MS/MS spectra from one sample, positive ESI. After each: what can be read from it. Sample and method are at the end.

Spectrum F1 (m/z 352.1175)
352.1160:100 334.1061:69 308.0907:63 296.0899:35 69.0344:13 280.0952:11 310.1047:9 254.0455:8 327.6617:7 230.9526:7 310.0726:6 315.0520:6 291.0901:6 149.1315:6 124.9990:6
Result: C20H18NO5+; most likely C20H17NO5 as [M+H]+. No structure assigned. (p = 0.72). Observed at 26.2 min.
Peak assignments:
- 69.0344 C4H5O+
- 254.0455 C14H8NO4+ loss of C6H10O
- 280.0952 C17H14NO3+ loss of C3H4O2
- 296.0899 C17H14NO4+ loss of C3H4O
- 308.0907 C18H14NO4+ loss of C2H4O
- 310.1047 C18H16NO4+ loss of C2H2O
- 334.1061 C20H16NO4+ loss of H2O
- 352.1160 C20H18NO5+ (precursor)

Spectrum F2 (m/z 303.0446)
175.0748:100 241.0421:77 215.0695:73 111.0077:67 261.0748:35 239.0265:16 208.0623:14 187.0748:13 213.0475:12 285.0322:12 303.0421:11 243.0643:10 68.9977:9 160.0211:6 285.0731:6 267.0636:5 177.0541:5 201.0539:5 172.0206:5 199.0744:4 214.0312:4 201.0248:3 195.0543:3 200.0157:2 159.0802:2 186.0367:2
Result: C14H11N2O4S+; most likely C14H10N2O4S as [M+H]+. No structure assigned. (p = 0.87). Observed at 27.3 min.
Peak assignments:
- 68.9977 C3HO2+
- 111.0077 C5H3O3+
- 160.0211 C9H6NS+
- 172.0206 C10H6NS+
- 175.0748 C11H11O2+
- 177.0541 C10H9O3+
- 187.0748 C12H11O2+
- 199.0744 C13H11O2+
- 201.0539 C12H9O3+
- 208.0623 C13H8N2O+•
- 213.0475 C12H9N2S+ loss of C2H2O4
- 215.0695 C13H11O3+ loss of CN2OS
- 239.0265 C13H7N2OS+ loss of CH2O2 + H2O
- 241.0421 C13H9N2OS+ loss of CH2O3
- 243.0643 C14H11O4+ loss of N2S
- 285.0322 C14H9N2O3S+ loss of H2O
- 303.0421 C14H11N2O4S+ (precursor)

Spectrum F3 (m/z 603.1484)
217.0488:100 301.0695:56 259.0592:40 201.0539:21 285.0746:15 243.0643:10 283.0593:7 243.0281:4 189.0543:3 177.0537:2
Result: Ion formula probably C32H27O12+. (p = 0.61). Observed at 27.8 min.
Peak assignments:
- 201.0539 C12H9O3+
- 217.0488 C12H9O4+
- 243.0281 C13H7O5+
- 243.0643 C14H11O4+
- 259.0592 C14H11O5+
- 283.0593 C16H11O5+
- 285.0746 C16H13O5+
- 301.0695 C16H13O6+

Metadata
Organism: Streptomyces coelicolor
Instrument: Diones UltiMate 3000
Preparation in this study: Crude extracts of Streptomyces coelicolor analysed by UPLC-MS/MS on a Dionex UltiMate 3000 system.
Data set: Streptomyces data August 2019
Accession: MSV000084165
